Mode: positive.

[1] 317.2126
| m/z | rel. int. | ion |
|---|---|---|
| 243.139 | 46 | C16H19O2+ loss of C4H10O |
| 217.124 | 54 | C14H17O2+ |
| 215.109 | 47 | C14H15O2+ |
| 205.124 | 38 | C13H17O2+ |
| 201.093 | 34 | C13H13O2+ |
| 193.088 | 47 | C11H13O3+ |
| 191.109 | 100 | C12H15O2+ |
| 163.078 | 48 |  |
| 149.062 | 44 | C9H9O2+ |
| 95.088 | 41 |  |
Annotation: Ion C20H29O3+, likely [M+H]+ of C20H28O3; structure open. Class: Prenol lipids. RT = 7.7 min.
Chance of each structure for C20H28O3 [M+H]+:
  11-Hydroxysugiol, CC(C)c1cc2c(c(O)c1O)C1(C)CCCC(C)(C)C1CC2=O: 0.15
  CC(C)c1cc2c(c(O)c1O)C1(C)CCCC(C)(C)C1C(=O)C2: 0.05
  20-deoxocarnosol, CC(C)c1cc2c(c(O)c1O)C13CCCC(C)(C)C1CC2OC3: 0.05
  CC(C)c1cc2c(c(O)c1O)CCC1C(C)(C)CC(=O)CC21C: 0.05
  Rosmaridiphenol, CC(C)c1cc2c(c(O)c1O)C(=O)C1CCCC(C)(C)C1CC2: 0.04
  none of these: 0.66

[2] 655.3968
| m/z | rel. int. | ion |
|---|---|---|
| 496.301 | 7 |  |
| 345.189 | 8 | C24H25O2+ |
| 342.216 | 14 |  |
| 341.210 | 74 | C20H30NaO3+ |
| 340.199 | 22 |  |
| 339.195 | 100 | C20H28NaO3+ |
| 339.140 | 7 |  |
| 337.183 | 11 | C22H25O3+ |
| 209.081 | 15 |  |
| 123.043 | 11 |  |
Annotation: Best ion formula, uncertain: C40H56NaO6+. RT = 7.7 min

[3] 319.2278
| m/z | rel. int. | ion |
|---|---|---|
| 217.124 | 35 | C14H17O2+ |
| 215.109 | 14 |  |
| 205.125 | 32 | C13H17O2+ |
| 193.086 | 17 |  |
| 191.108 | 78 | C12H15O2+ |
| 175.076 | 12 |  |
| 165.093 | 100 | C10H13O2+ |
| 163.076 | 25 | C10H11O2+ |
| 149.062 | 44 | C9H9O2+ |
| 95.087 | 19 | C7H11+ |
Annotation: Ion C20H31O3+, likely [M+H]+ of C20H30O3; structure open. Class: Prenol lipids. RT = 7.8 min

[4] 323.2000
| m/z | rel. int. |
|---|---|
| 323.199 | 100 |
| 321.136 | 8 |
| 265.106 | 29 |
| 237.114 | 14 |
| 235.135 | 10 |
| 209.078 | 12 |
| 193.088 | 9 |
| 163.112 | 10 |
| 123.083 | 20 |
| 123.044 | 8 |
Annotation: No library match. No formula scored well. Small ions: 123.083 C8H11O+. RT = 8.3 min

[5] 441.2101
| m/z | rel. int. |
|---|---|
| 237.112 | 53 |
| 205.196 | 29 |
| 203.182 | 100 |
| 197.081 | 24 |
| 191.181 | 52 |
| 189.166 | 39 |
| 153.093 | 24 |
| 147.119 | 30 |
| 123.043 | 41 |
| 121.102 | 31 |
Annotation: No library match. Formula candidates: C20H34NaO9+ (score 0.18, explains 92%). Small ions: 147.119 C11H15+, 121.102 C9H13+. RT = 8.4 min

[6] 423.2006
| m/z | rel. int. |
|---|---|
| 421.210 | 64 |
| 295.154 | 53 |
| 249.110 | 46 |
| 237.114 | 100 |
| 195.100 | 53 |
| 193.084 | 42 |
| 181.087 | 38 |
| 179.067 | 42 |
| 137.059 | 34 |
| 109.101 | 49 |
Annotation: Best ion formula, uncertain: C20H32NaO8+. The call may need more than this one scan. RT = 8.5 min

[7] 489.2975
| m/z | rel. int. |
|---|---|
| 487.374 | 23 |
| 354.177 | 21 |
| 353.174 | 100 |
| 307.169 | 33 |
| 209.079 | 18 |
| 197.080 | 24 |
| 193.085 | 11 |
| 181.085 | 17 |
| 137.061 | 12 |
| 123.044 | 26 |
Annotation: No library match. No formula scored well. RT = 9.4 min

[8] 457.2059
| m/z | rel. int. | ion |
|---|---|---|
| 455.230 | 20 |  |
| 267.123 | 20 | C12H20NaO5+ |
| 237.111 | 41 |  |
| 209.081 | 22 |  |
| 197.082 | 59 |  |
| 193.086 | 34 | C9H14NaO3+ |
| 181.084 | 29 | C8H14NaO3+ |
| 137.059 | 24 |  |
| 123.084 | 22 |  |
| 123.043 | 100 |  |
Annotation: Ion C20H34NaO10+, likely [M+Na]+ of C20H34O10; structure open. RT = 9.7 min

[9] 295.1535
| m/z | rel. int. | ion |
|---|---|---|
| 295.158 | 19 | C14H24NaO5+ (precursor) |
| 293.138 | 27 |  |
| 238.114 | 13 |  |
| 237.111 | 100 |  |
| 235.134 | 19 | C12H20NaO3+ loss of C2H4O2 |
| 235.095 | 18 |  |
| 179.070 | 97 |  |
| 159.119 | 14 | C12H15+ |
| 123.044 | 30 |  |
| 109.102 | 14 | C8H13+ |
Annotation: Best ion formula, uncertain: C14H24NaO5+. The call may need more than this one scan. RT = 10.2 min.
Chance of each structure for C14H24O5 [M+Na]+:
  CC(=O)OC1CC(C(C)(C)O)C(OC(C)=O)CC1C: 0.20
  CC(=O)OCC(C)C1OCC(OC(C)=O)C(C)C1C: 0.03
  CCC1(C(C)C)OC(OC(C)=O)C(OC(C)=O)C1C: 0.03
  none of these: 0.74

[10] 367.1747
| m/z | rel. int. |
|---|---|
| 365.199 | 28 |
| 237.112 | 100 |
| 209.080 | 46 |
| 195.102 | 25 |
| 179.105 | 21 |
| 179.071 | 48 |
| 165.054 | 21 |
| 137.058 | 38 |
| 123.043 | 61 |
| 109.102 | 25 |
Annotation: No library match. No formula scored well. Small ions: 109.102 C8H13+. RT = 10.2 min

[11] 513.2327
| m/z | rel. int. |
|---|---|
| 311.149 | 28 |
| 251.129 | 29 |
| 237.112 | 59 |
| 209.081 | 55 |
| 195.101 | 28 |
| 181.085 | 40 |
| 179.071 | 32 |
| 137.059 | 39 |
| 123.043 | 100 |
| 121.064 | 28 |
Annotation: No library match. No formula scored well. RT = 10.2 min

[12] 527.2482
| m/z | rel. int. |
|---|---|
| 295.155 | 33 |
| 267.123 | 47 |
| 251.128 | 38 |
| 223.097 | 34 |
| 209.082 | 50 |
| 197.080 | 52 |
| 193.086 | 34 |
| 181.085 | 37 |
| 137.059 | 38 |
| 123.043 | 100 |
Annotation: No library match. Formula candidates: C24H40NaO11+ (score 0.08, explains 95%). RT = 10.2 min

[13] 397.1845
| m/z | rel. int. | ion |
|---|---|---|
| 397.188 | 33 | C18H30NaO8+ (precursor) |
| 267.121 | 23 | C12H20NaO5+ |
| 237.111 | 37 |  |
| 223.096 | 29 | C10H16NaO4+ |
| 209.080 | 100 |  |
| 197.081 | 26 |  |
| 193.088 | 27 | C11H13O3+ |
| 137.058 | 26 |  |
| 123.044 | 37 |  |
| 109.103 | 31 |  |
Annotation: Ion C18H30NaO8+, likely [M+Na]+ of C18H30O8; structure open. RT = 10.3 min

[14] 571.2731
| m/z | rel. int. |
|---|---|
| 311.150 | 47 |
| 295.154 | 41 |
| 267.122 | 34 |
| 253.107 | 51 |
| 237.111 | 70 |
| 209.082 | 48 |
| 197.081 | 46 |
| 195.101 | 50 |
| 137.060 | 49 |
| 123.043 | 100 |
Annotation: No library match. Formula candidates: C26H44NaO12+ (score 0.09, explains 96%). RT = 10.3 min

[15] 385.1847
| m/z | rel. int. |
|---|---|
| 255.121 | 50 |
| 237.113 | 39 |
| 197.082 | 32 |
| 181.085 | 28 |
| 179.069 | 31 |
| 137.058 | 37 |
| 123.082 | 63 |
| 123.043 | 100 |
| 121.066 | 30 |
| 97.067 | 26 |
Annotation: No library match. No formula scored well. Small ions: 123.082 C8H11O+, 97.067 C6H9O+. RT = 10.6 min

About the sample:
Source given for the study: food metagenome
MS platform: maXis
Material: not entered
Method: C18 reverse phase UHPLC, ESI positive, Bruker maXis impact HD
Project: GFOP - Food - Beverage - Data set 1
Keywords: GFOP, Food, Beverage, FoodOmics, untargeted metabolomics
